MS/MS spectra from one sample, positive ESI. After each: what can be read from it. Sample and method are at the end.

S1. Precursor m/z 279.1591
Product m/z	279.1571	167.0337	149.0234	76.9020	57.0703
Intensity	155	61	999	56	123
ann	C16H23O4+ precursor	C8H7O4+ (C8H16 lost)	C8H5O3+ (C8H18O lost)	-	C4H9+
Result: Tentatively MEHP, CCCCC(CC)COC(=O)c1ccccc1C(=O)O or a related isomer (C16H22O4, [M+H]+). Estimated probability 0.66. Eluted at 1472 s.
Candidates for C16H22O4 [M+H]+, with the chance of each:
  MEHP, CCCCC(CC)COC(=O)c1ccccc1C(=O)O 0.33
  Octyl hydrogen phthalate, CCCCCCCCOC(=O)c1ccccc1C(=O)O 0.04
  something else 0.63

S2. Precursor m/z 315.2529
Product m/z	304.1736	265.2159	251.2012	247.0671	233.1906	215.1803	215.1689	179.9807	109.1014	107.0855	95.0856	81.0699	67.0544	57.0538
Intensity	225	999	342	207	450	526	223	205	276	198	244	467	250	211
ann	-	C17H29O2+ (CH6O2 lost)	C16H27O2+ (C2H8O2 lost)	-	C16H25O+ (C2H10O3 lost)	C16H23+ (C2H12O4 lost)	-	-	C8H13+	C8H11+	C7H11+	C6H9+	C5H7+	-
Result: Likely formula C18H34O4 ([M+H]+, ion C18H35O4+). Estimated probability 0.74. Eluted at 1479 s.

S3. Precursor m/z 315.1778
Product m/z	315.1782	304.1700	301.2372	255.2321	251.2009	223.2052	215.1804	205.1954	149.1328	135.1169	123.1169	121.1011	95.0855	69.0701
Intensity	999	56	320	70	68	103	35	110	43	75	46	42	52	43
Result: Low-mass fragments fit 149.1328 C11H17+, 135.1169 C10H15+, 123.1169 C9H15+, 121.1011 C9H13+, 95.0855 C7H11+, 69.0701 C5H9+. No formula scored well. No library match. Eluted at 1509 s.

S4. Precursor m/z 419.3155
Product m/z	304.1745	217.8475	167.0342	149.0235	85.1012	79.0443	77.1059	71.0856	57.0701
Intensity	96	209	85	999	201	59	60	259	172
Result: Candidate ion formulas, none certain: C26H43O4+ (score 0.75, explains 68%). Assuming C26H43O4+: assigned ions: 167.0342 C8H7O4+, 149.0235 C8H5O3+, 85.1012 C6H13+, 71.0856 C5H11+, 57.0701 C4H9+. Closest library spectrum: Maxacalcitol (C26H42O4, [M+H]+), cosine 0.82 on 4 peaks; too weak to name it. Eluted at 1557 s.

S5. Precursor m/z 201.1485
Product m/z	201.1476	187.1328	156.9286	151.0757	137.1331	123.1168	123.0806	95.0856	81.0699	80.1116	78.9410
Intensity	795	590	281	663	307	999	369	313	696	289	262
ann	C11H21O3+ precursor	C10H19O3+ (CH2 lost)	-	-	C10H17+ (CH2O2 + H2O lost)	C9H15+ (C2H6O3 lost)	C8H11O+ (C3H10O2 lost)	C7H11+ (C4H10O3 lost)	C6H9+ (C5H12O3 lost)	-	-
Result: Likely formula C11H20O3 ([M+H]+, ion C11H21O3+). Estimated probability 0.85. Eluted at 1572 s.

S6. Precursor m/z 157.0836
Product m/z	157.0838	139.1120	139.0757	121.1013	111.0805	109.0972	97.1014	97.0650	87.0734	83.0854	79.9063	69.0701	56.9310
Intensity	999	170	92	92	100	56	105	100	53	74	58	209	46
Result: Best ion formula, uncertain: C6H14NaO3+. This spectrum alone may not be enough to confirm it. Eluted at 1597 s.

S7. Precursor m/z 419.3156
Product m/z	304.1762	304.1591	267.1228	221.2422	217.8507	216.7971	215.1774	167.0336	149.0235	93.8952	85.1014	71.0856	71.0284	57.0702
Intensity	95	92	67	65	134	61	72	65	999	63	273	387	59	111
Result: Candidate ion formulas, none certain: C26H43O4+ (score 0.87, explains 52%). The first would be C26H42O4 as [M+H]+. Assuming C26H43O4+: main product ions: 167.0336 C8H7O4+, 149.0235 C8H5O3+, 85.1014 C6H13+, 71.0856 C5H11+, 57.0702 C4H9+. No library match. Eluted at 1600 s.

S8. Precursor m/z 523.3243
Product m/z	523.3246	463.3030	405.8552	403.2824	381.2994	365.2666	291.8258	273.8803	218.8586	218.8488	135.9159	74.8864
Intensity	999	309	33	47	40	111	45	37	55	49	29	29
ann	C27H48NaO8+ precursor	C25H44NaO6+ (C2H4O2 lost)	-	C23H40NaO4+ (C4H8O4 lost)	C23H41O4+ (C4H7NaO4 lost)	C20H38NaO4+ (C7H10O4 lost)	-	-	-	-	-	-
Result: Likely formula C27H48O8 ([M+Na]+, ion C27H48NaO8+). This scan alone may not settle the call. Estimated probability 0.91. Eluted at 1602 s.
Candidates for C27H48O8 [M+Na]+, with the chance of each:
  2,3-diacetyloxypropyl 12-acetyloxyoctadecanoate, CCCCCCC(CCCCCCCCCCC(=O)OCC(COC(C)=O)OC(C)=O)OC(C)=O 0.14
  CCCCCCCC(CCCCCCCCCC(=O)OCC(COC(C)=O)OC(C)=O)OC(C)=O 0.05
  2,3-diacetyloxypropyl 3-acetyloxyoctadecanoate, CCCCCCCCCCCCCCCC(CC(=O)OCC(COC(C)=O)OC(C)=O)OC(C)=O 0.04
  1,3-diacetyloxypropan-2-yl 9-acetyloxyoctadecanoate, CCCCCCCCCC(CCCCCCCC(=O)OC(COC(C)=O)COC(C)=O)OC(C)=O 0.03
  something else 0.74

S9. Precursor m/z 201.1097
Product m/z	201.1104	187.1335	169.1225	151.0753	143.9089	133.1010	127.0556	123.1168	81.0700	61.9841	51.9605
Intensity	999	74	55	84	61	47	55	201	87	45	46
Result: Best ion formula, uncertain: C8H18NaO4+. This spectrum alone may not be enough to confirm it. Eluted at 1603 s.

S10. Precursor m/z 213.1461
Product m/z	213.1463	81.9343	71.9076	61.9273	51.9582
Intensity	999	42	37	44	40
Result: The ion is C10H22NaO3+. This ion alone may not settle the call. Eluted at 1616 s.

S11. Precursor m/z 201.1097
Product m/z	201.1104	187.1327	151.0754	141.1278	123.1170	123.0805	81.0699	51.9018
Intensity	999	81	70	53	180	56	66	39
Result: Best ion formula, uncertain: C8H18NaO4+. This spectrum alone may not be enough to confirm it. Eluted at 1648 s.

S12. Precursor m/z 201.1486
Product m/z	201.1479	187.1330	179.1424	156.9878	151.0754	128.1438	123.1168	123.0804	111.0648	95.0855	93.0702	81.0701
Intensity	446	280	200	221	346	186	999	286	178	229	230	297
ann	C11H21O3+ precursor	C10H19O3+ (CH2 lost)	-	-	-	-	C9H15+ (C2H6O3 lost)	C8H11O+ (C3H10O2 lost)	-	C7H11+ (C4H10O3 lost)	C7H9+ (C4H12O3 lost)	C6H9+ (C5H12O3 lost)
Result: Likely formula C11H20O3 ([M+H]+, ion C11H21O3+). Estimated probability 0.83. Eluted at 1651 s.

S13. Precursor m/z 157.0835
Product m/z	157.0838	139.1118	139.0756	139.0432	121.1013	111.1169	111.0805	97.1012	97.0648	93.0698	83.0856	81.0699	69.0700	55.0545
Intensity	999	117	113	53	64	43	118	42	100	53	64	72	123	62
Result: Likely formula C6H14O3 ([M+Na]+, ion C6H14NaO3+). Eluted at 1659 s.

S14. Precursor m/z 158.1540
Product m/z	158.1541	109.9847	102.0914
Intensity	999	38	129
ann	C9H20NO+ precursor	-	C5H12NO+ (C4H8 lost)
Result: Likely formula C9H19NO ([M+H]+, ion C9H20NO+). This scan alone may not settle the call. Estimated probability 0.85. Eluted at 1664 s.

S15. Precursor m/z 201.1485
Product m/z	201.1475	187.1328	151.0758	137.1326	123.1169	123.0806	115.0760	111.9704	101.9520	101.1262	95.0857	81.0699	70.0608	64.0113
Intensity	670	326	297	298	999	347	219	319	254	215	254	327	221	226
ann	C11H21O3+ precursor	C10H19O3+ (CH2 lost)	-	C10H17+ (CH2O2 + H2O lost)	C9H15+ (C2H6O3 lost)	C8H11O+ (C3H10O2 lost)	C6H11O2+ (C5H10O lost)	-	-	-	C7H11+ (C4H10O3 lost)	C6H9+ (C5H12O3 lost)	-	-
Result: Likely formula C11H20O3 ([M+H]+, ion C11H21O3+). Estimated probability 0.90. Eluted at 1696 s.

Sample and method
Listed for the study as a whole: Synechococcus, environmental samples
Instrument: Q Exactive HF
Study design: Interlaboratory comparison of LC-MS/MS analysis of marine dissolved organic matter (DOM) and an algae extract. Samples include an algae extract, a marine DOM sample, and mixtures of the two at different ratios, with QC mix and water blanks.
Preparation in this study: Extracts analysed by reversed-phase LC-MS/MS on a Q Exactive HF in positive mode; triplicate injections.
Method: positive mode LC-MS/MS, Q Exactive HF
Dataset: DOM Interlab-LCMS 2021 - Lab24
